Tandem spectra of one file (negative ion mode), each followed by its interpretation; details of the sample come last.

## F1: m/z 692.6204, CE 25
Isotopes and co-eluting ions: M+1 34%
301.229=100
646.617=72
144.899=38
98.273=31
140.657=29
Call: Tentative composition C43H82NO5-. Retention 1130 s.

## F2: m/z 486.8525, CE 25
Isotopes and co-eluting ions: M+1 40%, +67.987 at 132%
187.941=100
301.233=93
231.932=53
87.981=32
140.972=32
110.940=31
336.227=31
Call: Reads as inorganic or metal-containing ion. Retention 1132 s.

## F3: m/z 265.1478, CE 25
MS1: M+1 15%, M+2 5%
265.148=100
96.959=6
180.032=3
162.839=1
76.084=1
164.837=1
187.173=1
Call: Tentative composition C12H25O4S-. This scan alone may not settle the call. Retention 1133 s.

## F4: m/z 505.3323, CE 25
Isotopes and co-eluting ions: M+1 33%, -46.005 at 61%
459.328=100 C32H43O2- (CH2O2 lost)
301.201=39
301.238=30 C17H33O4-
203.100=22
253.308=17
140.077=16
Call: Tentative composition C33H45O4-. Retention 1133 s.

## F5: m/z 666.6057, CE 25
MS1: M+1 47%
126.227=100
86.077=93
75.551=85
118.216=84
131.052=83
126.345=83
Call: Tentative composition C41H80NO5-. This scan alone may not settle the call. Much of the strong signal is not assigned to this ion. Retention 1134 s.

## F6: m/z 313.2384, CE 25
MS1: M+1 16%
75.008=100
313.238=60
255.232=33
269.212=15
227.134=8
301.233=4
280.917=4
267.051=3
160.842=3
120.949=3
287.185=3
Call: C18H33O4-; most likely C18H34O4 as [M-H]-. No structure assigned. Retention 1134 s.

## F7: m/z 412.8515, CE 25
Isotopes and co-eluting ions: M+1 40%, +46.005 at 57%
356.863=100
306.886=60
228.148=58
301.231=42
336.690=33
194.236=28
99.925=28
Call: Reads as inorganic or metal-containing ion. This scan alone may not settle the call. Retention 1135 s.

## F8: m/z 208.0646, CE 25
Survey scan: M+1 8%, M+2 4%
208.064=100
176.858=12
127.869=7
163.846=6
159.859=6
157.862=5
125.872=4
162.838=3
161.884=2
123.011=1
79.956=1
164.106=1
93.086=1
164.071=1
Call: Reads as inorganic or metal-containing ion. Retention 1135 s.

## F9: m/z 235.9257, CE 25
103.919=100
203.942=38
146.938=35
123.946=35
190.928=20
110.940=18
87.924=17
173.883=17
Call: Reads as inorganic or metal-containing ion. The spectrum may be mixed. Retention 1136 s.

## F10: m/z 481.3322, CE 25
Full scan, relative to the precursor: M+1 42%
409.310=100 C28H41O2- (C3H4O2 lost)
301.228=57
481.327=36 C31H45O4- (precursor)
78.235=20
136.480=20
Call: Tentative composition C31H45O4-. This scan alone may not settle the call. Retention 1136 s.
Possible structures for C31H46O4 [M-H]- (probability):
- Poricoic acid C, C=C(CCC(C(=O)O)C1CCC2(C)C3=CCC(C(=C)C)C(C)(CCC(=O)O)C3=CCC12C)C(C)C, p=0.28
- something else, p=0.72

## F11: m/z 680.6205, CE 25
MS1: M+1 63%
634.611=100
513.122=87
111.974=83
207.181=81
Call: Composition C42H82NO5-; not identified further. Much of the strong signal is not assigned to this ion. Retention 1136 s.

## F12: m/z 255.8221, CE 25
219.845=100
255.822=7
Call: Reads as inorganic or metal-containing ion. This scan alone may not settle the call. Retention 1136 s.

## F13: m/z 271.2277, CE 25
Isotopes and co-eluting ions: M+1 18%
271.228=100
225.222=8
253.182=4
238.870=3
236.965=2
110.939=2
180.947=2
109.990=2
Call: Composition C16H31O3-; not identified further. This scan alone may not settle the call. Retention 1138 s.

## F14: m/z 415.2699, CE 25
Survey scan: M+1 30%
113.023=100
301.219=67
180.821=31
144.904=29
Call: Tentative composition C22H39O7-. This scan alone may not settle the call. Retention 1140 s.

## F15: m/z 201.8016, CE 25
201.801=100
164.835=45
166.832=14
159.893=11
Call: Reads as inorganic or metal-containing ion. Retention 1140 s.

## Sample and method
Source: Mus musculus
Instrument: Thermo Q Exactive Plus Orbitrap
Study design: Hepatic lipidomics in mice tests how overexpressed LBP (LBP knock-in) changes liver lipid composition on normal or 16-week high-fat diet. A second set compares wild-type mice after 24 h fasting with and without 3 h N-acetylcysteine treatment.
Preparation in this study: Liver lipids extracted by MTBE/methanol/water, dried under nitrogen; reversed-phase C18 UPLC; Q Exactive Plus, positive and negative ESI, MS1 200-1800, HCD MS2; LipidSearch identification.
Method: negative mode, reversed phase C18
Time: 3 h NAC
Treatment: 24 h fasting then N-acetylcysteine
Genotype: wild type
Material: liver
Title: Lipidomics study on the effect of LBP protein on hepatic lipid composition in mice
